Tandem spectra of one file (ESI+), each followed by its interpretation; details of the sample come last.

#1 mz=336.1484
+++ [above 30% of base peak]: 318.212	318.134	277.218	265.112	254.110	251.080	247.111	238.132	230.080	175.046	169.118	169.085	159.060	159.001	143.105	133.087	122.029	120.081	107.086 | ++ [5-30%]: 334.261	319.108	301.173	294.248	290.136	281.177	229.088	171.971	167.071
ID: Low-mass fragments fit 120.081 C8H10N+, 107.086 C8H11+. Possible markers: 120.081 (phenylalanine immonium). Retention time: 3.0 min.

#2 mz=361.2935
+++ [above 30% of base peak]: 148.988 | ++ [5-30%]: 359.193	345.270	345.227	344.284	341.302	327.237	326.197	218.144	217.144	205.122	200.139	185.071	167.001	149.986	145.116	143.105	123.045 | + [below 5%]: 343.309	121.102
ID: Ion formula probably C20H41O5+. Another ion of the same compound would help confirm this. Much of the strong signal is not assigned to this ion. Retention time: 5.8 min.

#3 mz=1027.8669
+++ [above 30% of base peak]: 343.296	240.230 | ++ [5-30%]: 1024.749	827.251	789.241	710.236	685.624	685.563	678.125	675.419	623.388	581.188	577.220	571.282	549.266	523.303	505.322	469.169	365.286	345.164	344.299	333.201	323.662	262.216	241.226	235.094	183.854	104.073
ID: Ion formula probably C68H115O6+. Much of the strong signal is not assigned to this ion. Retention time: 4.7 min.

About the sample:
Source: Homo sapiens
Acquired on: maXis
Preparation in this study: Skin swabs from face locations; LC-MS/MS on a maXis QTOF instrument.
Material: facial skin swab
Treatment: Colgate facial cleanser
Time: day 14, 0 hours after use
Dataset: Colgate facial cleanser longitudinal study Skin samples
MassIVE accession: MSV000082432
